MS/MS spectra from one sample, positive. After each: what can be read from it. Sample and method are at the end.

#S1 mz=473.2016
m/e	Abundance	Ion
473.1991	19	C22H33O11+ precursor
316.1146	8
312.1502	8
311.1456	14
309.1309	7
209.0114	7
208.1393	20
207.1377	100	C13H19O2+
189.1264	29	C13H17O+
165.1288	17
163.1103	13
163.0397	50	C9H7O3+
161.1340	21
159.0294	6	C6H7O5+
151.1471	10	C11H19+
151.0725	6
150.1005	8
149.0948	46
147.1143	13
145.0311	6
137.0605	15	C8H9O2+
135.1167	28	C10H15+
131.0500	7
130.0488	6
127.0773	9
127.0382	8	C6H7O3+
124.0832	8
123.1148	8
123.0806	71	C8H11O+
121.0998	15
119.0855	12	C9H11+
113.0596	16	C6H9O2+
107.0848	10	C8H11+
97.0298	6
95.0859	49	C7H11+
86.0949	6
-> Ion C22H33O11+, likely [M+H]+ of C22H32O11; structure open. This scan alone may not settle the call. Confidence 0.85. It comes off at 211 s.

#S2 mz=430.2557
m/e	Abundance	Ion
286.0796	5
285.0767	35
273.0775	6
269.2021	6	C18H25N2+ (C2H11NO7 lost)
268.2034	25
268.1253	11
267.1196	100	C9H19N2O7+ (C11H17N lost)
251.1977	7
250.1917	39	C14H24N3O+ (C6H12O6 lost)
229.1430	4
191.0352	4
183.0279	16	C8H7O5+
166.0222	4
165.0185	87	C8H5O4+
147.0764	9	C5H11N2O3+
142.0959	11
137.0940	3
136.0770	6
130.0470	11
125.0673	7
124.0858	4
120.0799	4
86.0957	4
-> Ion C20H36N3O7+, likely [M+H]+ of C20H35N3O7; structure open. Likely class: Fatty Acyls. This scan alone may not settle the call. Confidence 0.92. It comes off at 222 s.
Structure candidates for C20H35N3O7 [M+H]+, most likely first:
- CCCCCCCC(=O)NC(COC1OC(CO)C(O)C(O)C1O)Cc1cnc[nH]1 (in silico) (0.20)
- something else (0.80)

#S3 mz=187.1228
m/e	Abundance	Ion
171.0998	5
170.0964	42	C12H12N+ (NH3 lost)
169.0856	4
168.0805	16
167.0721	3
159.0995	10
158.0963	100	C11H12N+ (CH3N lost)
157.0889	4
156.0758	4
155.0720	28	C11H9N+•
154.0653	18
144.0783	19
143.0727	93	C10H9N+•
142.0655	5	C10H8N+ (C2H7N lost)
130.0653	13	C9H8N+ (C3H7N lost)
129.0684	4
128.0618	9
117.0573	6
115.0536	6	C9H7+ (C3H8N2 lost)
-> [M+H]+ of C12H14N2; best candidate, uncertain: Tetrahydroharman, CC1NCCc2c1[nH]c1ccccc21. Confidence 0.63. It comes off at 176 s.
Structure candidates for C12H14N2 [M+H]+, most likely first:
- Tetrahydroharman, CC1NCCc2c1[nH]c1ccccc21 (0.63)
- 1-methyl-2,3,4,5-tetrahydro-1H-pyrido[4,3-b]indole, CC1NCCc2[nH]c3ccccc3c21 (0.06)
- something else (0.31)

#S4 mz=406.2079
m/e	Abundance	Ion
367.1057	27
323.1983	17
241.0722	10
230.1405	13
227.1257	33
223.0645	10
210.1187	17
209.1167	100	C12H17O3+ (C6H15NO6 lost)
207.1378	34	C13H19O2+ (C5H13NO7 lost)
192.1095	9
191.1066	85	C12H15O2+
189.1256	9
167.1063	37	C10H15O2+
165.0921	18
164.1132	8
163.1118	38	C11H15O+
163.0401	11
161.1341	7
155.0702	8	C8H11O3+
153.0543	9	C8H9O3+
149.0954	84	C10H13O+
147.1142	8
145.1010	26	C11H13+
135.1174	12	C10H15+
131.0850	44	C10H11+
127.0389	7	C6H7O3+
123.0803	32	C8H11O+
121.1004	13	C9H13+
121.0643	9	C8H9O+
119.0857	12	C9H11+
112.0500	13
107.0834	8
95.0845	14	C7H11+
86.0965	10
85.0652	12	C5H9O+
85.0286	7	C4H5O2+
-> [M+NH4]+ of C18H28O9; a weak lead is 12:4+3O fatty acyl hexoside, O=C(O)CC1CCC(=O)C1CC=CCCOC1OC(CO)C(O)C(O)C1O or something close to it. Confidence 0.70. It comes off at 188 s.
Structure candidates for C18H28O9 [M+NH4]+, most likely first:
- 12:4+3O fatty acyl hexoside, O=C(O)CC1CCC(=O)C1CC=CCCOC1OC(CO)C(O)C(O)C1O (0.11)
- CC=CC(CC1C(=O)CCC1CC(=O)O)OC1OC(CO)C(O)C(O)C1O (0.06)
- beta-Glucopyranosyl-11-hydroxyjasmonic acid, CC(C=CCC1C(=O)CCC1CC(=O)O)OC1OC(CO)C(O)C(O)C1O (0.04)
- O=C(O)CC1CCC(=O)C1CC=CCCOC1C(CO)OC(O)C(O)C1O (0.03)
- something else (0.76)

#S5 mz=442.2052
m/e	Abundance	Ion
442.2058	100	C19H33NNaO9+ precursor
389.1421	4
345.1548	11	C16H25O8+ (C3H8NNaO lost)
282.1541	3
281.1572	11
280.1524	76	C13H23NNaO4+ (C6H10O5 lost)
263.1440	13
262.1415	77	C13H21NNaO3+ (C6H12O6 lost)
203.0519	6	C6H12NaO6+
183.1027	5
165.0922	3
136.0768	4
120.0805	3	C8H10N+
-> Ion C19H33NNaO9+, likely [M+Na]+ of C19H33NO9; structure open. Confidence 0.80. It comes off at 210 s.

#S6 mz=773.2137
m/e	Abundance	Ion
466.1068	11
465.1031	40	C21H21O12+
304.0535	17
303.0500	100	C15H11O7+
-> [M+H]+ of C33H40O21; a weak lead is CC1OC(OCC2OC(Oc3cc(O)c4c(=O)c(OC5OC(CO)C(O)C(O)C5O)c(-c5ccc(O)c(O)c5)oc4c3)C(O)C(O)C2O)C(O)C(O)C1O or something close to it. Likely class: Flavonoids. Confidence 0.53. It comes off at 186 s.

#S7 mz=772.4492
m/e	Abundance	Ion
772.4485	100	C39H66NO14+ precursor
770.4330	4
756.4516	6
755.4357	22
754.4384	55	C39H64NO13+ (H2O lost)
736.4186	3
650.3896	4	C35H56NO10+ (C4H10O4 lost)
634.4108	3
611.4011	3
610.3931	10	C33H56NO9+ (C6H10O5 lost)
608.3807	7	C33H54NO9+ (C6H12O5 lost)
594.3970	4
593.3879	34
592.3841	87	C33H54NO8+ (C6H12O6 lost)
591.3754	4
590.3729	7	C26H56NO13+ (C13H10O lost)
575.3515	4
443.2504	4
443.2057	4
442.2014	5
436.2825	6
436.2605	4
435.2780	21
371.1297	4
353.3282	5
303.0496	17	C15H11O7+
273.2204	6	C19H29O+
258.1638	3
256.2150	5
255.2103	23	C19H27+
194.0969	3
161.1331	4	C12H17+
145.0494	4	C6H9O4+
-> Ion C39H66NO14+, likely [M+H]+ of C39H65NO14; structure open. Likely class: Steroids and steroid derivatives. Confidence 0.83. It comes off at 219 s.

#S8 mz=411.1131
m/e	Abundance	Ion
247.1115	7
231.0511	6
230.1450	3
217.1333	5
193.1260	4
189.0393	4
175.1117	7	C12H15O+
172.1151	6
171.1121	3
171.0193	3
163.0382	3
159.0272	4
154.0172	7
153.0180	100	C7H5O4+
145.0478	9
133.1015	7	C10H13+
129.1033	8
129.0202	4
127.0387	30	C6H7O3+
109.0291	8	C6H5O2+
105.0181	7	C3H5O4+
99.0449	3
97.0286	6	C5H5O2+
87.0074	5	C3H3O3+
85.0286	12	C4H5O2+
-> Best ion formula, uncertain: C15H23O13+. This scan alone may not settle the call. Confidence 0.78. It comes off at 201 s.
Structure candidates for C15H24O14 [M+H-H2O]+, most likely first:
- O=C(O)CC(=O)OCC1OC(OC2C(CO)OC(O)C(O)C2O)C(O)C(O)C1O (in silico) (0.08)
- O=C(O)CC(=O)OCC1OC(OCC2OC(O)C(O)C(O)C2O)C(O)C(O)C1O (in silico) (0.04)
- something else (0.88)

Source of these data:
Source given for the study: food metagenome
Acquired on: maXis
Study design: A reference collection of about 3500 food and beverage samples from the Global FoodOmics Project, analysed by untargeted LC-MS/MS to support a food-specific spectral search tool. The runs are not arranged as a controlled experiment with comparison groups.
Material: food and beverage
Method: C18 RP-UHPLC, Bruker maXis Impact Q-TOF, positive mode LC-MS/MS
Extract: ethanol
Project: Global Foodomics dataset 3500
Keywords: food
Repository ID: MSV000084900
